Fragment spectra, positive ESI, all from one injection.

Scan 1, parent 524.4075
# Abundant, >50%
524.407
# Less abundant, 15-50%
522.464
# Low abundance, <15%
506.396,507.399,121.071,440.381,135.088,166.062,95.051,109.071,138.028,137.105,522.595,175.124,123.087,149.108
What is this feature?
Ion formula probably C27H59NO6P+. A better scan would help confirm this. tR 7.1 min.

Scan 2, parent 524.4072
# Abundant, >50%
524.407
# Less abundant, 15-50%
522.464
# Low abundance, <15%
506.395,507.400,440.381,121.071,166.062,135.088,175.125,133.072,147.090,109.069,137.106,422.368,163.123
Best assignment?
Ion formula probably C27H59NO6P+. A better scan would help confirm this. tR 7.1 min.

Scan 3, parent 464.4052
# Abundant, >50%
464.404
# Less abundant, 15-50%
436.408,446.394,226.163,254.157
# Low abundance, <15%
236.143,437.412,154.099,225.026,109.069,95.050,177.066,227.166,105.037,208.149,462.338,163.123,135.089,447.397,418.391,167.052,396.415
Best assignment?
Precursor loses H2O to 446.394, CO to 436.408. Low-mass fragments fit 163.123 C10H15N2+. tR 7.2 min.

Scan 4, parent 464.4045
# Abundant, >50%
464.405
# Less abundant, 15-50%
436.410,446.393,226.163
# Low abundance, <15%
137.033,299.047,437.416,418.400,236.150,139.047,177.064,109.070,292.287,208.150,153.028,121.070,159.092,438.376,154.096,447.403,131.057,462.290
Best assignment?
Precursor loses H2O to 446.393. Low-mass fragments fit 159.092 C10H11N2+. tR 7.2 min.

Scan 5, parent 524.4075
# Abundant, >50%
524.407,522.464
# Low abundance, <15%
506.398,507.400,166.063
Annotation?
Ion formula probably C27H59NO6P+. A better scan would help confirm this. tR 7.1 min.

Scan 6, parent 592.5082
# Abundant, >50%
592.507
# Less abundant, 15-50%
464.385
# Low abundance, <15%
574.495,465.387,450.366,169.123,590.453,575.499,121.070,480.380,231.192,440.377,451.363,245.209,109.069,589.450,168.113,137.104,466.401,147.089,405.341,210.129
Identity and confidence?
Low-mass fragments fit 169.123 C10H17O2+, 168.113 C8H14N3O+. Formula candidates: C33H71NO5P+ (score 0.09, explains 25%). tR 7.4 min.

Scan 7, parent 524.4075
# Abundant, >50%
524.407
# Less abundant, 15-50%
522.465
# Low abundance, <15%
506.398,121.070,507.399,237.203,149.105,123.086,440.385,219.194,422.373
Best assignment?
Ion formula probably C27H59NO6P+. A better scan would help confirm this. tR 7.0 min.

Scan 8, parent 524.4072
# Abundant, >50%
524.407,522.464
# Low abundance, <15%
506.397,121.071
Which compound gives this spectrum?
Ion formula probably C27H59NO6P+. A better scan would help confirm this. tR 7.1 min.

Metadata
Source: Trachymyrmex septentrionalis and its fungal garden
MS platform: impact HD
Material: fungus garden
Extract: dichloromethane:methanol 2:1
Latitude and longitude as deposited: 39.87 N, 74.53 W
Data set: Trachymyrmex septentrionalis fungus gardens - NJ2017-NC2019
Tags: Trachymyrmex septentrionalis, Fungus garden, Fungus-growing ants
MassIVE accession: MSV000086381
